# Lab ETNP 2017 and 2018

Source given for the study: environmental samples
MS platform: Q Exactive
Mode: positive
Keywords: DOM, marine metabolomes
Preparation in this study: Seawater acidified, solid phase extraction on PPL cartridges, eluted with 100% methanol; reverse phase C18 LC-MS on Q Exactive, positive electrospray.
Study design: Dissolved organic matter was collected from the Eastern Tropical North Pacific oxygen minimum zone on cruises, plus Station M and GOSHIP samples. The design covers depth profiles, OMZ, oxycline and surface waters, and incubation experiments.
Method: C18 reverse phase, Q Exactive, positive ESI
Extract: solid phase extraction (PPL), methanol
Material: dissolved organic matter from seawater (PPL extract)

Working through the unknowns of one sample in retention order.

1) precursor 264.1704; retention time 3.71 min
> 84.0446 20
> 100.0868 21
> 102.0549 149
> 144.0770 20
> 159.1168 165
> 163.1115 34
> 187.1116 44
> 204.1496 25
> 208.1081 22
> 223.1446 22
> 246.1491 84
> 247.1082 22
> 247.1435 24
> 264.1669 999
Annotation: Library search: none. No confident formula. Neutral losses: NH3 to 247.1435, C4H8 to 208.1081, C2H4O2 to 204.1496. Low-mass fragments fit 163.1115 C11H15O+, 159.1168 C12H15+, 144.0770 C5H10N3O2+, 102.0549 C4H8NO2+, 100.0868 C4H10N3+, 84.0446 C4H6NO+.

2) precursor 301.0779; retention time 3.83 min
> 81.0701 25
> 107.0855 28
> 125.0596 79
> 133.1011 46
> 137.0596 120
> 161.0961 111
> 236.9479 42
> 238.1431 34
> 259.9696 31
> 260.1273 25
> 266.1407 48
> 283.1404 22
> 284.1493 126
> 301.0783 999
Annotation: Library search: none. No confident formula. Low-mass fragments fit 137.0596 C8H9O2+, 125.0596 C7H9O2+, 107.0855 C8H11+, 81.0701 C6H9+.

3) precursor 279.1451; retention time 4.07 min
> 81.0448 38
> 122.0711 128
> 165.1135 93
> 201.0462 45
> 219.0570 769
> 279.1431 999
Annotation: Best ion formula, uncertain: C13H19N4O3+. Another ion of the same compound would help confirm this.

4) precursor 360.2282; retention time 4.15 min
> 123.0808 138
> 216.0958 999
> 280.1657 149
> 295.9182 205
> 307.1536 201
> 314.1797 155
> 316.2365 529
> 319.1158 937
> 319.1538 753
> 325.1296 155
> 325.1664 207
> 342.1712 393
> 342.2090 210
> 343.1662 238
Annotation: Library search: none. No confident formula. Low-mass fragments fit 123.0808 C8H11O+.

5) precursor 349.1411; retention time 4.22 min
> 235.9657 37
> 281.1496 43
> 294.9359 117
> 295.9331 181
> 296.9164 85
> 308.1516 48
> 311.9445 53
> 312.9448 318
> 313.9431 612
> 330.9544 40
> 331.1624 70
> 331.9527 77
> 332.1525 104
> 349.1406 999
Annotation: Ion formula C20H22NaO4+; adduct and structure open. Another ion of the same compound would help confirm this.

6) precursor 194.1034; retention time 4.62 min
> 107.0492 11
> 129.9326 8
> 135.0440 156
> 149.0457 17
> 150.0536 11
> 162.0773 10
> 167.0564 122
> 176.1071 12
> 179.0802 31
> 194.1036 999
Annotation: Likely siloxane background ion.

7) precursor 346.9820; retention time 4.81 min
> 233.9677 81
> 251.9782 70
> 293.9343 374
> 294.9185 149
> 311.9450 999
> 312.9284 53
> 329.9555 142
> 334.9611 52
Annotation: Likely inorganic or metal-containing ion.

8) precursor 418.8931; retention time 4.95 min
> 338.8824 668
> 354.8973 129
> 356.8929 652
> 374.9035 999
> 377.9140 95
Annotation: Likely inorganic or metal-containing ion.

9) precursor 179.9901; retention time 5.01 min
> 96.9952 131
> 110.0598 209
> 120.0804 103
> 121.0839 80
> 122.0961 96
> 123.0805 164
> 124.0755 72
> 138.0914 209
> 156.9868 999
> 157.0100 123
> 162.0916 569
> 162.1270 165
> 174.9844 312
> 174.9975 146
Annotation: Reads as calcium adduct ion (CaC5H6N3S+).

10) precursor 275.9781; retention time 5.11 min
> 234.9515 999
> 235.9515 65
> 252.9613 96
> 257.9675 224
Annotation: Likely inorganic or metal-containing ion.

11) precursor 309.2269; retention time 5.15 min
> 99.0805 63 [C6H11O+]
> 117.0910 999 [C6H13O2+]
> 124.1121 104
> 175.1329 169 [C9H19O3+]
> 273.1466 65
> 291.1613 69
> 292.1553 136
Annotation: Best ion formula, uncertain: C15H33O6+. Another ion of the same compound would help confirm this.

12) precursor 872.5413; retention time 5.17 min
> 87.0441 232 [C4H7O2+]
> 89.0597 999 [C4H9O2+ (*CCOCCO)]
> 107.0702 44 [C4H11O3+ (*OCCOCCO)]
> 131.0703 86 [C6H11O3+]
> 133.0858 633 [C6H13O3+ (*CCOCCOCCO)]
> 175.0969 40 [C8H15O4+]
> 177.1123 181 [C8H17O4+ (*CCOCCOCCOCCO)]
Annotation: [M+NH4]+ of C38H78O20, probably OCCOCCOCCOCCOCCOCCOCCOCCOCCOCCOCCOCCOCCOCCOCCOCCOCCOCCOCCO.
Chance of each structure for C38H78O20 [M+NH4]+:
OCCOCCOCCOCCOCCOCCOCCOCCOCCOCCOCCOCCOCCOCCOCCOCCOCCOCCOCCO (0.73)
other (0.27)

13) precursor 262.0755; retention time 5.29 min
> 217.0540 26 [C10H9N4S+ (CH3NO lost)]
> 234.0808 429 [C10H12N5S+ (CO lost)]
> 244.1321 25
> 262.0757 999 [C11H12N5OS+ (precursor)]
Annotation: Best ion formula, uncertain: C11H12N5OS+.

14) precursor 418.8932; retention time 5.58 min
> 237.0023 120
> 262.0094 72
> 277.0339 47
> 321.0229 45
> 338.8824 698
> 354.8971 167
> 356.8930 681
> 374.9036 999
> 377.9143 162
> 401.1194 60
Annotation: Likely inorganic or metal-containing ion.

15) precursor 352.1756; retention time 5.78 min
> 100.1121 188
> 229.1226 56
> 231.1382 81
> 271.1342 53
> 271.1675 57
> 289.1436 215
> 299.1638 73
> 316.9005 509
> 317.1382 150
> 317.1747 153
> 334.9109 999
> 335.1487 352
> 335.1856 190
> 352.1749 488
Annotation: Likely formula C18H22O6 ([M+NH4]+, ion C18H26NO6+). Much of the strong signal is not assigned to this ion.

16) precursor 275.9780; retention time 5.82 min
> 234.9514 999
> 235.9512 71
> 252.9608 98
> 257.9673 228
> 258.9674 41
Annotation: Likely inorganic or metal-containing ion.

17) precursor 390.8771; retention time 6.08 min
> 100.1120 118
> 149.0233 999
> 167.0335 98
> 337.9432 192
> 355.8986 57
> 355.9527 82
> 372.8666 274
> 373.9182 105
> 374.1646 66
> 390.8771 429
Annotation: Likely inorganic or metal-containing ion.

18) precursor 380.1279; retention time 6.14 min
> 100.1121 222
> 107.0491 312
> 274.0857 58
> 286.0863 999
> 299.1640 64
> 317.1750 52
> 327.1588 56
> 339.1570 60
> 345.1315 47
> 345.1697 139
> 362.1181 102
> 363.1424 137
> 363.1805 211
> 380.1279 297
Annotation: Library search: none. Candidate ion formulas, none certain: C25H18NO3+, score 0.89; C17H22N3O5S+, score 0.09. If right, neutral C25H17NO3, [M+H]+. Assuming C25H18NO3+: fragments: 362.1181 C25H16NO2+, 286.0863 C19H12NO2+, 274.0857 C18H12NO2+, 107.0491 C7H7O+. Neutral losses: H2O to 362.1181.

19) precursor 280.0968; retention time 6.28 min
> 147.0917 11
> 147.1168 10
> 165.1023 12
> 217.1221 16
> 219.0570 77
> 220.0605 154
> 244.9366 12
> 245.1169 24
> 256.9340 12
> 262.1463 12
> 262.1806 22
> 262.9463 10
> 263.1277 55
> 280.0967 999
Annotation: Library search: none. No confident formula. Low-mass fragments fit 165.1023 C9H13N2O+, 147.0917 C9H11N2+.

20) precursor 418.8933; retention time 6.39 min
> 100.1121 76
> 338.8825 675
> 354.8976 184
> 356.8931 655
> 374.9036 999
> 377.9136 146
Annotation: Likely inorganic or metal-containing ion.

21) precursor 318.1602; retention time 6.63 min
> 91.0543 47 [C7H7+]
> 120.0808 117 [C8H10N+]
> 132.0808 436 [C9H10N+]
> 159.0918 256 [C10H11N2+]
> 171.0917 999 [C11H11N2+]
> 182.0840 164 [C12H10N2+•]
> 187.0866 302 [C11H11N2O+]
> 189.1026 41 [C11H13N2O+]
> 273.1388 322 [C19H17N2+ (CH3NO lost)]
> 290.1652 288 [C19H20N3+ (CO lost)]
> 294.9195 127
> 318.1648 317
Annotation: Best ion formula, uncertain: C20H20N3O+.

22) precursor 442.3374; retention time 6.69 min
> 99.0805 43 [C6H11O+]
> 100.1120 64
> 115.0754 71 [C6H11O2+]
> 117.0910 999 [C6H13O2+]
> 175.1329 431 [C9H19O3+]
> 233.1747 130 [C12H25O4+]
> 251.1854 62 [C12H27O5+]
> 425.3110 163 [C21H45O8+ (NH3 lost)]
Annotation: [M+NH4]+ of C21H44O8, probably PPG (7), CC(O)COC(C)COC(C)COC(C)COC(C)COC(C)COC(C)CO.
Chance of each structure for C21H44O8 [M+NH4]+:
PPG (7), CC(O)COC(C)COC(C)COC(C)COC(C)COC(C)COC(C)CO (0.76)
CC(O)COCC(C)OCC(C)OCC(C)OCC(C)OCC(C)OCC(C)O (0.04)
other (0.20)

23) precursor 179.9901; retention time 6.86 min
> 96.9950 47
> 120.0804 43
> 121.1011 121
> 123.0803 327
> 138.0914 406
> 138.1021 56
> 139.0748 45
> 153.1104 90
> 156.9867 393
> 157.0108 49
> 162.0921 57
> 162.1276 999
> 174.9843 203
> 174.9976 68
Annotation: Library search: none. No confident formula.

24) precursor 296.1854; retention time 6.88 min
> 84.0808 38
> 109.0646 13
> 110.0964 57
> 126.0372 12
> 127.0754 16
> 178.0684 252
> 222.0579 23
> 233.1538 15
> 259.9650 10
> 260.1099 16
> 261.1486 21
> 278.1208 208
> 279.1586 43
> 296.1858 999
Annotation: Best ion formula, uncertain: C16H26NO4+.

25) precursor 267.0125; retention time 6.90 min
> 123.0802 19 [C8H11O+]
> 225.0018 31 [C9H10BrN2+ (C2H2O lost)]
> 231.0924 27
> 249.0022 429 [C11H10BrN2+ (H2O lost)]
> 249.1026 66
> 249.1488 30
> 250.1514 18
> 267.0126 999 [C11H12BrN2O+ (precursor)]
Annotation: Best ion formula, uncertain: C11H12BrN2O+.

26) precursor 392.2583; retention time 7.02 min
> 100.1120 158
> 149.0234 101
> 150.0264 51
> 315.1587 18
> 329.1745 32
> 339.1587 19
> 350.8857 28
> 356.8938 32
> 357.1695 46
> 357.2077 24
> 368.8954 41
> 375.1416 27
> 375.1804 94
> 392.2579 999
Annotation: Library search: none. No confident formula. Low-mass fragments fit 100.1120 C6H14N+.

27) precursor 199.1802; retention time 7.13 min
> 83.0855 69 [C6H11+]
> 100.0756 608 [C5H10NO+ (C6H13N lost)]
> 117.1023 44 [C5H13N2O+ (C6H10 lost)]
> 123.0805 27
> 124.0836 38
> 158.0963 25
> 158.1540 39 [C9H20NO+ (C2H3N lost)]
> 174.9850 75
> 175.9842 118
> 175.9979 54
> 176.9813 41
> 199.1803 999 [C11H23N2O+ (precursor)]
Annotation: Best ion formula, uncertain: C11H23N2O+. This spectrum alone may not be enough to confirm it.
Chance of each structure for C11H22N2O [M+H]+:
3-cyclohexyl-1,1-diethylurea, CCN(CC)C(=O)NC1CCCCC1 (0.18)
other (0.82)

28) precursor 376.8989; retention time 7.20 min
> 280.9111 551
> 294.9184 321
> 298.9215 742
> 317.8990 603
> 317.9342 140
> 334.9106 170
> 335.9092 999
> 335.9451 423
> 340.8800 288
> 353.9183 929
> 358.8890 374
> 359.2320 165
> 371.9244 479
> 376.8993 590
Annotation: Likely inorganic or metal-containing ion.

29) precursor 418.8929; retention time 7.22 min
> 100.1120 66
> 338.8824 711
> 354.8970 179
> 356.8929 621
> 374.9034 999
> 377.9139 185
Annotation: Likely inorganic or metal-containing ion.
